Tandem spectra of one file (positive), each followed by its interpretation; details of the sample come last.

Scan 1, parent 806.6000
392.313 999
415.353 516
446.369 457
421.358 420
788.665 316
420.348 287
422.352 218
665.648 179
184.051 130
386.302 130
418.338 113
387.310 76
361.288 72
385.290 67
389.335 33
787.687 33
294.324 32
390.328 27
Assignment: Best ion formula, uncertain: C47H85NO7P+. A better scan would help confirm this. Estimated probability 0.73. tR 52.8 min.

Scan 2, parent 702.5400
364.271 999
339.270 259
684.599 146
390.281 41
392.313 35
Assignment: Best ion formula, uncertain: C39H77NO7P+. Likely class: Glycerophospholipids. Estimated probability 0.83. tR 52.0 min.

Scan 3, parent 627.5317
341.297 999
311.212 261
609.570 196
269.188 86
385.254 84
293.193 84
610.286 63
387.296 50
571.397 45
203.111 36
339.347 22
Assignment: Composition C41H71O4+; not identified further. A better scan would help confirm this. Some main peaks are unassigned, so the spectrum may be mixed. tR 52.9 min.

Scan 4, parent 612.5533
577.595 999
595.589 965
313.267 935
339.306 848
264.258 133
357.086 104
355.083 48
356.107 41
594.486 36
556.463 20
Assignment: Best ion formula, uncertain: C37H74NO5+. Some main peaks are unassigned, so the spectrum may be mixed. tR 53.2 min.

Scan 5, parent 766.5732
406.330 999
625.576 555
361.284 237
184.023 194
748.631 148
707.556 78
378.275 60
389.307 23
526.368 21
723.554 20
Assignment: Best ion formula, uncertain: C44H81NO7P+. A better scan would help confirm this. Estimated probability 0.76. tR 51.5 min.

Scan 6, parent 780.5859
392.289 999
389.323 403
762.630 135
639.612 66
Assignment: Best ion formula, uncertain: C45H83NO7P+. Estimated probability 0.82. tR 52.5 min.

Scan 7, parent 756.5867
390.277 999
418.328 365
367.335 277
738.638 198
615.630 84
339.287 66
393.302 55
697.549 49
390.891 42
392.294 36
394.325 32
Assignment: C43H83NO7P+; most likely C43H82NO7P as [M+H]+. No structure assigned. Likely class: Glycerophospholipids. A better scan would help confirm this. Estimated probability 0.90. tR 52.6 min.

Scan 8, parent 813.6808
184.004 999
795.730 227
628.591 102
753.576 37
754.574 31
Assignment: Best ion formula, uncertain: C47H94N2O6P+. tR 52.9 min.

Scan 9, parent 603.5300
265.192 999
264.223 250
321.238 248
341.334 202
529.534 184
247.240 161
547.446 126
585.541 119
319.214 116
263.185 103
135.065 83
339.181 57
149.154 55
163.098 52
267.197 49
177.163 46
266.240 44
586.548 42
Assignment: Composition C39H71O4+; not identified further. A better scan would help confirm this. Some main peaks are unassigned, so the spectrum may be mixed. tR 52.0 min.

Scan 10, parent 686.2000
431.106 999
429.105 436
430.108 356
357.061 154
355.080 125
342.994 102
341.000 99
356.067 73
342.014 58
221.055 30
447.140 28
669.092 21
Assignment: Reads as siloxane background ion. A better scan would help confirm this. Estimated probability 0.93. tR 51.6 min.

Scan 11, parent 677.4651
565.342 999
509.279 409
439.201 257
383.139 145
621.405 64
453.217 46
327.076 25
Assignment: Best ion formula, uncertain: C43H66O4P+. Estimated probability 0.52. tR 52.2 min.

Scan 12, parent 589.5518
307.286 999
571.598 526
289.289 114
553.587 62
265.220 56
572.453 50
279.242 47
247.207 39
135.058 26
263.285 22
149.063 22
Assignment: Composition C39H73O3+; not identified further. A better scan would help confirm this. Some main peaks are unassigned, so the spectrum may be mixed. tR 53.3 min.

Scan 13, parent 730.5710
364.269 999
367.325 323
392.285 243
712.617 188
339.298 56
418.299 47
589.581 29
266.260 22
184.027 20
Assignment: Composition C41H81NO7P+; not identified further. A better scan would help confirm this. tR 52.5 min.

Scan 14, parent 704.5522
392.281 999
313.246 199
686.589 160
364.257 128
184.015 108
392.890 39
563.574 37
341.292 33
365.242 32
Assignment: Best ion formula, uncertain: C39H79NO7P+. A better scan would help confirm this. tR 53.4 min.

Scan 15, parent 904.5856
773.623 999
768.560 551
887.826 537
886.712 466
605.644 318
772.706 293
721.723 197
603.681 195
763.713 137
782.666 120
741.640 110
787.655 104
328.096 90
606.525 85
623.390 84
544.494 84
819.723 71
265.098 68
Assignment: Assigned ions: 768.560 C43H78NO10+, 623.390 C31H60O10P+, 328.096 C21H14NO3+, 265.098 C14H18O3P+. Best ion formula, uncertain: C47H87NO13P+. Some main peaks are unassigned, so the spectrum may be mixed. tR 51.9 min.

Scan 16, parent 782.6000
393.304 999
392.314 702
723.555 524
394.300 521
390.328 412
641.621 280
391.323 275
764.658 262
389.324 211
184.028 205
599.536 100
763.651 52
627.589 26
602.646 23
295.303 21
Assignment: Best ion formula, uncertain: C45H85NO7P+. A better scan would help confirm this. tR 52.4 min.

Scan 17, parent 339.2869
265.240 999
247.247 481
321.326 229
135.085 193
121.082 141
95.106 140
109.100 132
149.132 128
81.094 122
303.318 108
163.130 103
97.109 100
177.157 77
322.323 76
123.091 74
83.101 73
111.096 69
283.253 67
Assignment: Composition C21H39O3+; not identified further. A better scan would help confirm this. Some main peaks are unassigned, so the spectrum may be mixed. tR 53.3 min.

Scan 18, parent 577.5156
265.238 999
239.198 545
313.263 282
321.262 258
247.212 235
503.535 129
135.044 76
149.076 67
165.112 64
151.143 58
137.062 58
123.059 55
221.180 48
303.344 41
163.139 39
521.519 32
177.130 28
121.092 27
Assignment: Best ion formula, uncertain: C37H69O4+. A better scan would help confirm this. tR 53.2 min.

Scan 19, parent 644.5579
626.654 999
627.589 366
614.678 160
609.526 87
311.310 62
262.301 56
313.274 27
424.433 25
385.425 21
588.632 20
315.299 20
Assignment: Best ion formula, uncertain: C41H74NO4+. A better scan would help confirm this. Some main peaks are unassigned, so the spectrum may be mixed. tR 52.8 min.

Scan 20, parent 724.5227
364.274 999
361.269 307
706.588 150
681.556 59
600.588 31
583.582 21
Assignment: Best ion formula, uncertain: C41H75NO7P+. A better scan would help confirm this. Estimated probability 0.89. tR 51.9 min.

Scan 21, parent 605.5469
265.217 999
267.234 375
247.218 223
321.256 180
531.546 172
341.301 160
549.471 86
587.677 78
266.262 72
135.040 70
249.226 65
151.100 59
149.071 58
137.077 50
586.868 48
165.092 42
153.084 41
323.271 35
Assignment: Losses from the precursor: C2H2O3 to 531.546. Composition C39H73O4+; not identified further. A better scan would help confirm this. tR 52.5 min.

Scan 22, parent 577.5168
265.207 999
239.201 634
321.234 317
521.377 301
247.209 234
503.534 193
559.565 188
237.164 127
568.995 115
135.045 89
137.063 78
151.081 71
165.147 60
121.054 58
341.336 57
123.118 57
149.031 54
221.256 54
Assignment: Composition C37H69O4+; not identified further. A better scan would help confirm this. tR 51.8 min.

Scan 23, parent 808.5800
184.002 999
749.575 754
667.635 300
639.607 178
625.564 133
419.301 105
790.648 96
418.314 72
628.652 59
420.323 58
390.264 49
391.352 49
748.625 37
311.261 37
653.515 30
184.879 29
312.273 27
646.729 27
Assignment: A weak lead: PC 38:5, C46H82NO8P, [M+H]+. A better scan would help confirm this. Estimated probability 0.67. tR 51.9 min.

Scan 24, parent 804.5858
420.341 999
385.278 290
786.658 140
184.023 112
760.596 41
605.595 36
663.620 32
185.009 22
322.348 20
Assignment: Composition C47H83NO7P+; not identified further. A better scan would help confirm this. tR 52.4 min.

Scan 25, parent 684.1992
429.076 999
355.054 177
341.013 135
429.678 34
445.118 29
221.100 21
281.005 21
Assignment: Reads as siloxane background ion. A better scan would help confirm this. Estimated probability 0.93. tR 52.6 min.

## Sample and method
Organism or sample type: Homo sapiens
Instrument: LTQ Orbitrap Velos
Preparation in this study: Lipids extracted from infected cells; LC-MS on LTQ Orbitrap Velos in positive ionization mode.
Sample metadata: dose: MOI 5; method: lipidomics, positive ionization, LTQ Orbitrap Velos; treatment: icSARS-CoV infection; strain: 2B4; time: 72 h post-infection; material: cells
Study: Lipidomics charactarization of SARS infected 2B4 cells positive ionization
